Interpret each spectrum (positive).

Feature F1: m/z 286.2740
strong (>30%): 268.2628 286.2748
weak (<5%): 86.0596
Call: C17H36NO2+; most likely C17H35NO2 as [M+H]+. No structure assigned. RT 7.8 min.

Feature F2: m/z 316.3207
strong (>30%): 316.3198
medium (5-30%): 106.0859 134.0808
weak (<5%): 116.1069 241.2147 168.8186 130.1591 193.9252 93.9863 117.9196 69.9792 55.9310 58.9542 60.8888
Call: The ion is C19H42NO2+. RT 8.4 min.
Structure candidates for C19H38O2 [M+NH4]+, most likely first: Methyl stearate, CCCCCCCCCCCCCCCCCC(=O)OC: 0.28; FA 19:0, CCCCCCCCCCCCCCCCCCC(=O)O: 0.13; something else: 0.59

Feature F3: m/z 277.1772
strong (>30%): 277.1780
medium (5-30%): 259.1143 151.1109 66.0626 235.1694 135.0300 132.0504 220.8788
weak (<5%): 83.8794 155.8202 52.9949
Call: Unknown. RT 8.6 min.

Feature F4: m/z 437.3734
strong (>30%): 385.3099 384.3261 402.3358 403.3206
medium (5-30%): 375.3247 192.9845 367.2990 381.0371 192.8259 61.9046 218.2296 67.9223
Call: Tentative formulas, best first: C26H49N2O3+ (30% of fragment height). Mass differences fit H2O + NH3 to 402.3358. RT 9.3 min.

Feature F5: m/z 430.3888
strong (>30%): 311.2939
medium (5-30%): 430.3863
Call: Tentative composition C25H52NO4+. This scan alone may not settle the call. RT 9.8 min.

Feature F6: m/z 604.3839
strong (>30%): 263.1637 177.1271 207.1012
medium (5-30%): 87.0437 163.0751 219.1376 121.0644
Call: [M+NH4]+ of C34H50O8, probably Cc1cc(CCC(=O)OCCOCCOCCOC(=O)CCc2cc(C)c(O)c(C(C)(C)C)c2)cc(C(C)(C)C)c1O. RT 10.5 min.
Structure candidates for C34H50O8 [M+NH4]+, most likely first: Cc1cc(CCC(=O)OCCOCCOCCOC(=O)CCc2cc(C)c(O)c(C(C)(C)C)c2)cc(C(C)(C)C)c1O: 0.85; something else: 0.15

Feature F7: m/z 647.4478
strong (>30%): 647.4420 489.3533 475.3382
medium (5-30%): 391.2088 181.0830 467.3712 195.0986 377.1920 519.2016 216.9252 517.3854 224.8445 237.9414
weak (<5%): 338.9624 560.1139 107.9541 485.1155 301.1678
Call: Tentative formulas, best first: C36H64NaO8+ (59% of fragment height). RT 11.6 min.

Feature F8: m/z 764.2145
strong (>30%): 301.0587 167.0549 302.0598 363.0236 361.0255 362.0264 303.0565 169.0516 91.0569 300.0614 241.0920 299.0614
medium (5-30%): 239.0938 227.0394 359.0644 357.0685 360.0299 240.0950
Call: No annotation. RT 12.1 min.

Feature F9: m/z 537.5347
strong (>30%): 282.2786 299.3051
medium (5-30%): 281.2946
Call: [M+H]+ of C34H68N2O2; probably N-[2-(hexadecanoylamino)ethyl]hexadecanamide, CCCCCCCCCCCCCCCC(=O)NCCNC(=O)CCCCCCCCCCCCCCC or a near isomer. Class: Fatty Acyls. RT 12.5 min.
Structure candidates for C34H68N2O2 [M+H]+, most likely first: N-[2-(hexadecanoylamino)ethyl]hexadecanamide, CCCCCCCCCCCCCCCC(=O)NCCNC(=O)CCCCCCCCCCCCCCC: 0.73; 2-hexyl-N-[2-(2-hexyldecanoylamino)ethyl]decanamide, CCCCCCCCC(CCCCCC)C(=O)NCCNC(=O)C(CCCCCC)CCCCCCCC: 0.04; something else: 0.23

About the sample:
MS platform: LTQ Orbitrap Elite
Run type: blank
Study: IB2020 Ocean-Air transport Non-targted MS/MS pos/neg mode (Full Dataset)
